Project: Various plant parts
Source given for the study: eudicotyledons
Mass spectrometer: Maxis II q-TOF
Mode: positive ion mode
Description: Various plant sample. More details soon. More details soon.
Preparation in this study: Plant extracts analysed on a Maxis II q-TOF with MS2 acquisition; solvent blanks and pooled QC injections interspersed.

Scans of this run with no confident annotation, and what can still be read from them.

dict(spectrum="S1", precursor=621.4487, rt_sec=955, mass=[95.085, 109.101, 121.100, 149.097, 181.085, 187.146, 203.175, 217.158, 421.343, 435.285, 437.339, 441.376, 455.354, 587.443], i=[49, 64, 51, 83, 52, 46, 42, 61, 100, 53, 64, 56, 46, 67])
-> Ion formula probably C38H62NaO5+. Another ion of the same compound would help confirm this. Confidence 0.66.
Assigned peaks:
- 109.101: C8H13+
- 149.097: C10H13O+
- 435.285: C27H40NaO3+
- 441.376: C30H49O2+

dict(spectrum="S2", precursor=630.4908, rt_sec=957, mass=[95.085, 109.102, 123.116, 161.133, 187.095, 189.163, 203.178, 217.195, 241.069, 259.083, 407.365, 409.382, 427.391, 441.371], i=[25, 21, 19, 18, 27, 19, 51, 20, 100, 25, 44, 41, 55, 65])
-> Likely formula C35H64O8 ([M+NH4]+, ion C35H68NO8+). This scan alone may not settle the call. Confidence 0.80.
Assigned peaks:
- 95.085: C7H11+
- 109.102: C8H13+
- 187.095: C9H15O4+
- 217.195: C16H25+
- 241.069: C11H13O6+
- 259.083: C11H15O7+

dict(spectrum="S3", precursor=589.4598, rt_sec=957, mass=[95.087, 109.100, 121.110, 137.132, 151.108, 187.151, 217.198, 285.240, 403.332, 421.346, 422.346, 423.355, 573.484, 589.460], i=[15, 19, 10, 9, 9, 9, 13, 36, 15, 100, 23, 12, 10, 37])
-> By mass alone: 95.087 C7H11+. Ranked ion formulas (unconfirmed): C35H61N2O5+ (score 0.10, explains 83%). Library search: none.

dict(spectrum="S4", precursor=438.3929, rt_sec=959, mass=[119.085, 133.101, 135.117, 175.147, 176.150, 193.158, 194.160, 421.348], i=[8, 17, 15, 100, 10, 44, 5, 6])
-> Likely formula C27H48O3 ([M+NH4]+, ion C27H52NO3+). Confidence 0.89.
Assigned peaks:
- 119.085: C9H11+
- 133.101: C10H13+
- 175.147: C13H19+
- 193.158: C13H21O+

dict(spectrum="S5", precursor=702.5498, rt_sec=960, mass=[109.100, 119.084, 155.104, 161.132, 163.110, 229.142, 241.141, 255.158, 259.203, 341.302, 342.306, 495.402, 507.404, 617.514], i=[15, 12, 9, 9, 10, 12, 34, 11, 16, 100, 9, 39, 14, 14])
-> Ion formula probably C39H76NO9+. Confidence 0.56.
Assigned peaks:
- 109.100: C8H13+
- 119.084: C9H11+
- 163.110: C11H15O+
- 229.142: C12H21O4+
- 241.141: C13H21O4+
- 255.158: C14H23O4+
- 259.203: C18H27O+
- 341.302: C21H41O3+
- 495.402: C30H55O5+

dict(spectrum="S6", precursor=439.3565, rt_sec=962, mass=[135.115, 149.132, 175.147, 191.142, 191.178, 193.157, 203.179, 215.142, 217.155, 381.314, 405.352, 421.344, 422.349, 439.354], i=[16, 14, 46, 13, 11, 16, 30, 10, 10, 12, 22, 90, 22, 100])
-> Likely formula C30H46O2 ([M+H]+, ion C30H47O2+). Confidence 0.85.
Assigned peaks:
- 175.147: C13H19+
- 191.142: C13H19O+
- 193.157: C13H21O+
- 215.142: C15H19O+
- 381.314: C27H41O+ loss of C3H6O
- 421.344: C30H45O+ loss of H2O
- 439.354: precursor

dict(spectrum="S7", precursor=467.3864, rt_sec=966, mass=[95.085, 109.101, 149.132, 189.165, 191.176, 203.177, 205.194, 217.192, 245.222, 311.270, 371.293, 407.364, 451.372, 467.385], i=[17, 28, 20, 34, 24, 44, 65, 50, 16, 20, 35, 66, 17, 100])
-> Ion formula C32H51O2+; adduct and structure open. This scan alone may not settle the call. Confidence 0.96.
Assigned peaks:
- 95.085: C7H11+
- 109.101: C8H13+
- 205.194: C15H25+
- 217.192: C16H25+
- 311.270: C23H35+
- 371.293: C25H39O2+ loss of C7H12
- 407.364: C30H47+ loss of C2H4O2
- 467.385: precursor

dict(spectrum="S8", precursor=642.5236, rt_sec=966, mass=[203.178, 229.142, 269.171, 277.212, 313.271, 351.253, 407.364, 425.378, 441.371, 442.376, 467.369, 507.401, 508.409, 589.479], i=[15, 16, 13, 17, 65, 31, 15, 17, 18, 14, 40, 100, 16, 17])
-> Ion formula probably C37H72NO7+. This scan alone may not settle the call. Confidence 0.71.
Assigned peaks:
- 229.142: C12H21O4+
- 313.271: C19H37O3+
- 351.253: C21H35O4+
- 467.369: C28H51O5+
- 589.479: C37H65O5+ loss of 2 H2O + NH3

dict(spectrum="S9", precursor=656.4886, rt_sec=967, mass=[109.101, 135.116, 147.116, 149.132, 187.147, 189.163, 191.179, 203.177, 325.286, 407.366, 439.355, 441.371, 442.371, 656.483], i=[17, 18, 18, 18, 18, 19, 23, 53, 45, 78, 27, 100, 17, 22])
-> Ion formula probably C40H66NO6+. Confidence 0.75.
Assigned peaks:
- 109.101: C8H13+
- 147.116: C11H15+
- 187.147: C14H19+
- 325.286: C24H37+
- 407.366: C30H47+
- 439.355: C30H47O2+
- 441.371: C30H49O2+
- 656.483: precursor

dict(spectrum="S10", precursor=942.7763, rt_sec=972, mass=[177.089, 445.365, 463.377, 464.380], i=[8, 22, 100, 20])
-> Likely formula C29H50O4 ([2M+NH4]+, ion C58H104NO8+). Another ion of the same compound would help confirm this. Confidence 0.81.
Assigned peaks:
- 177.089: C11H13O2+
- 445.365: C29H49O3+
- 463.377: C29H51O4+

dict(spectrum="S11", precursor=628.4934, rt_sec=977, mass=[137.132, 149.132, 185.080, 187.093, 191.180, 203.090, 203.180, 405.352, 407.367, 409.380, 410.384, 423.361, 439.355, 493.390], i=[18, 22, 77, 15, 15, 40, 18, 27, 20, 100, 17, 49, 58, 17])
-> Likely formula C39H62O5 ([M+NH4]+, ion C39H66NO5+). Confidence 0.85.
Assigned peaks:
- 137.132: C10H17+
- 185.080: C9H13O4+
- 203.090: C9H15O5+
- 407.367: C30H47+
- 409.380: C30H49+
- 423.361: C30H47O+
- 439.355: C30H47O2+
- 493.390: C30H53O5+

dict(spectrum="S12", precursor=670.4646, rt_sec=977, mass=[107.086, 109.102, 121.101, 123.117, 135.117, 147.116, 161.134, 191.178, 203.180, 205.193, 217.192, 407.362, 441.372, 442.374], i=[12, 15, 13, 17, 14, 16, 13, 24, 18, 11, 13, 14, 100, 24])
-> Likely formula C40H60O7 ([M+NH4]+, ion C40H64NO7+). Confidence 0.85.
Assigned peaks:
- 107.086: C8H11+
- 109.102: C8H13+
- 147.116: C11H15+
- 205.193: C15H25+
- 217.192: C16H25+
- 407.362: C30H47+
- 441.372: C30H49O2+

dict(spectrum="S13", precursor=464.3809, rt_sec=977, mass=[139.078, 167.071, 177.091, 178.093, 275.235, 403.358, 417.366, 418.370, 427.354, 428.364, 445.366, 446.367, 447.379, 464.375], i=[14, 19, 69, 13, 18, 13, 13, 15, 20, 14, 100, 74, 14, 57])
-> Ion formula probably C29H51O4+. What was isolated is the M+1 isotope of that ion. Confidence 0.84.

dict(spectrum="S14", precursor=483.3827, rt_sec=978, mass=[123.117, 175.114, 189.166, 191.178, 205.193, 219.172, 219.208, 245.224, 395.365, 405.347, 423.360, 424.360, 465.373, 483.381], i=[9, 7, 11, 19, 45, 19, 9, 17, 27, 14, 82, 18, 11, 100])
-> Likely formula C32H50O3 ([M+H]+, ion C32H51O3+). Confidence 0.87.
Assigned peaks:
- 205.193: C15H25+
- 219.172: C15H23O+
- 219.208: C16H27+
- 245.224: C18H29+
- 395.365: C29H47+ loss of C3H4O3
- 405.347: C30H45+ loss of C2H6O3
- 423.360: C30H47O+ loss of C2H4O2
- 465.373: C32H49O2+ loss of H2O
- 483.381: precursor

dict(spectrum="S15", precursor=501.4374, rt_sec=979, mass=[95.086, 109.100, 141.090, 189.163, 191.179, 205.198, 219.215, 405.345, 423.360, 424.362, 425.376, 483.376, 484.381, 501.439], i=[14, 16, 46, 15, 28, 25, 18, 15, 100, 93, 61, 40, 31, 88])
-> Ion formula probably C32H57N2O2+. Another ion of the same compound would help confirm this. Confidence 0.66.
Assigned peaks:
- 95.086: C7H11+
- 109.100: C8H13+
- 141.090: C8H13O2+
- 405.345: C25H45N2O2+ loss of C7H12
- 423.360: C30H47O+ loss of C2H10N2O
- 425.376: C30H49O+ loss of C2H8N2O
- 501.439: precursor

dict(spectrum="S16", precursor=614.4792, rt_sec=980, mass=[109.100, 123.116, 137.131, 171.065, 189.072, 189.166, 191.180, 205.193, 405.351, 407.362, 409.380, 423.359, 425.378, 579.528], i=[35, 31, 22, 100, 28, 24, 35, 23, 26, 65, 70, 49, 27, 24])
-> Ion formula probably C38H64NO5+. Confidence 0.57.
Assigned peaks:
- 109.100: C8H13+
- 137.131: C10H17+
- 171.065: C8H11O4+
- 205.193: C15H25+
- 405.351: C30H45+
- 407.362: C30H47+
- 409.380: C30H49+
- 423.359: C30H47O+
- 425.378: C30H49O+

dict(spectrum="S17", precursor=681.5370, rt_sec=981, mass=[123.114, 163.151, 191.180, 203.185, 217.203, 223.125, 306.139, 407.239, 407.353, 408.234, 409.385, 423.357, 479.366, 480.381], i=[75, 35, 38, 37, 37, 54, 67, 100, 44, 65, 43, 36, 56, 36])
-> Ion formula probably C39H73N2O7+. Another ion of the same compound would help confirm this. Confidence 0.53.
Assigned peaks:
- 407.353: C26H47O3+
- 423.357: C25H47N2O3+
- 479.366: C24H51N2O7+

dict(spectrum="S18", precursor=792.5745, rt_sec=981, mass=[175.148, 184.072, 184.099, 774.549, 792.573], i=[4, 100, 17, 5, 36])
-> Probably PC 34:1;O2, C42H82NO10P, as [M+H]+. Confidence 0.73.
Assigned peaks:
- 175.148: C13H19+
- 184.072: C5H15NO4P+
- 792.573: precursor

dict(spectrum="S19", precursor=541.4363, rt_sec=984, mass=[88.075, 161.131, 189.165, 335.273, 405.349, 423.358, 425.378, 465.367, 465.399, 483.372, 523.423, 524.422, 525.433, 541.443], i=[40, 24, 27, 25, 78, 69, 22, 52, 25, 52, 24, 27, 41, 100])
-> Mass differences fit H2O to 523.423. By mass alone: 88.075 C4H10NO+. No formula scored well. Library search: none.

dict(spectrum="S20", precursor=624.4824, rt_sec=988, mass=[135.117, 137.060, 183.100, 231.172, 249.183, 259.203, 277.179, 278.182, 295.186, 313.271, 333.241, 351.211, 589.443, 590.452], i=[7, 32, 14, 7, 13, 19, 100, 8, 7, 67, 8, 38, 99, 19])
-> Mass differences fit H2O + NH3 to 589.443. Ranked ion formulas (unconfirmed): C34H67NNaO7+ (score 0.08, explains 94%). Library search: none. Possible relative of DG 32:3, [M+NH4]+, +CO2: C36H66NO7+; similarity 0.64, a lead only.

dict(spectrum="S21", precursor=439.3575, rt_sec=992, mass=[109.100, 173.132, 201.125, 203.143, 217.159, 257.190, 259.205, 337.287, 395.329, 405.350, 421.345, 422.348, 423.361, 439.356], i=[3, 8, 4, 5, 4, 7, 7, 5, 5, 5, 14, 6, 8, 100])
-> Ion formula probably C30H47O2+. Confidence 0.88.
Assigned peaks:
- 109.100: C8H13+
- 173.132: C13H17+
- 201.125: C14H17O+
- 203.143: C14H19O+
- 217.159: C15H21O+
- 257.190: C18H25O+
- 259.205: C18H27O+
- 337.287: C25H37+
- 395.329: C28H43O+ loss of C2H4O
- 421.345: C30H45O+ loss of H2O
- 439.356: precursor

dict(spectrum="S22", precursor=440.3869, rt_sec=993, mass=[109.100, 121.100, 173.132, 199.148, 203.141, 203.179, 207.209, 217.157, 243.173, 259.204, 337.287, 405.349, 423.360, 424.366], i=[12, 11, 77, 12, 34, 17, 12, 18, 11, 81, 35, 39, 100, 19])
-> Ion formula probably C30H50NO+. Confidence 0.50.
Assigned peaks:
- 109.100: C8H13+
- 173.132: C13H17+
- 199.148: C15H19+
- 203.141: C14H19O+
- 207.209: C15H27+
- 217.157: C15H21O+
- 243.173: C17H23O+
- 259.204: C18H27O+
- 337.287: C25H37+
- 405.349: C30H45+ loss of H2O + NH3
- 423.360: C30H47O+ loss of NH3

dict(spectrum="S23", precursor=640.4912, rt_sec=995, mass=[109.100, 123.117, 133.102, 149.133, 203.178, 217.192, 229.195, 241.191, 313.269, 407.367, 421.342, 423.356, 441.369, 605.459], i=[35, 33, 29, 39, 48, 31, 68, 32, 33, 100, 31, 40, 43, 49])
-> No formula scored well. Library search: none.

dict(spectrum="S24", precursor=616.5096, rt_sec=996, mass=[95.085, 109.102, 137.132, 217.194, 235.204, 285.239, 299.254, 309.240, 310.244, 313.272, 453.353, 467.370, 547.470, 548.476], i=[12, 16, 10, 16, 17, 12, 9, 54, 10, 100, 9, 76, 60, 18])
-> Ion formula probably C35H70NO7+.
Assigned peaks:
- 95.085: C7H11+
- 109.102: C8H13+
- 137.132: C10H17+
- 217.194: C16H25+
- 235.204: C16H27O+
- 285.239: C17H33O3+
- 309.240: C19H33O3+
- 313.272: C19H37O3+

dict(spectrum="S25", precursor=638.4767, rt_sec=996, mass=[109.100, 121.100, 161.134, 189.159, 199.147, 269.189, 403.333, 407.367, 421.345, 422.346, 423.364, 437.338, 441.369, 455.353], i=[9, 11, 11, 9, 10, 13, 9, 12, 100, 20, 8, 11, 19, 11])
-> Ion formula probably C40H64NO5+. Confidence 0.59.
Assigned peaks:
- 109.100: C8H13+
- 199.147: C15H19+
- 269.189: C19H25O+
- 403.333: C30H43+
- 407.367: C30H47+
- 421.345: C30H45O+
- 423.364: C30H47O+
- 437.338: C30H45O2+
- 441.369: C30H49O2+
- 455.353: C30H47O3+

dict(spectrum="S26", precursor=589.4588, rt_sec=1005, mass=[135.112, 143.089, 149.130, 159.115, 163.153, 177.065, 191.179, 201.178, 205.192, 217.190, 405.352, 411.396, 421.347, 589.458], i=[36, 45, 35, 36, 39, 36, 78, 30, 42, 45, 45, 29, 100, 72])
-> Ion formula C40H61O3+; adduct and structure open. This scan alone may not settle the call. Some main peaks are unassigned, so the spectrum may be mixed.

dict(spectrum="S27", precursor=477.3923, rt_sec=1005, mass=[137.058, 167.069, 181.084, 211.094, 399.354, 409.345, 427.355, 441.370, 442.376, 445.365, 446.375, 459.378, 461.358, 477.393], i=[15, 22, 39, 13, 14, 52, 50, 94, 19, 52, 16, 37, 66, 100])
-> Likely formula C30H52O4 ([M+H]+, ion C30H53O4+). Confidence 0.87.
Assigned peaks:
- 137.058: C8H9O2+
- 167.069: C9H11O3+
- 181.084: C10H13O3+
- 211.094: C11H15O4+
- 409.345: C29H45O+ loss of CH8O3
- 427.355: C29H47O2+ loss of CH6O2
- 441.370: C30H49O2+ loss of 2 H2O
- 445.365: C29H49O3+ loss of CH4O
- 459.378: C30H51O3+ loss of H2O
- 461.358: C29H49O4+ loss of CH4
- 477.393: precursor

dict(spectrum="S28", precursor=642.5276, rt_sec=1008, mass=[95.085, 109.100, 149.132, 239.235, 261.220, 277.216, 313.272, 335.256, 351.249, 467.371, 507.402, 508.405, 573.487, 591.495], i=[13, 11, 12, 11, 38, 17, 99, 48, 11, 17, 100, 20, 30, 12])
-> Likely formula C37H68O7 ([M+NH4]+, ion C37H72NO7+). This scan alone may not settle the call. Confidence 0.70.
Assigned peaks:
- 95.085: C7H11+
- 109.100: C8H13+
- 239.235: C16H31O+
- 261.220: C18H29O+
- 277.216: C18H29O2+
- 313.272: C19H37O3+
- 335.256: C21H35O3+
- 351.249: C21H35O4+
- 467.371: C28H51O5+

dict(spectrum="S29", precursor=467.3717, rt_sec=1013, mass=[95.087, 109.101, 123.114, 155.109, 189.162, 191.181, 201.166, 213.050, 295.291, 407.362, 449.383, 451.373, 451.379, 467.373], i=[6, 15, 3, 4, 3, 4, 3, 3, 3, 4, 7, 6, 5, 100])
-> By mass alone: 95.087 C7H11+. No formula scored well. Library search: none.
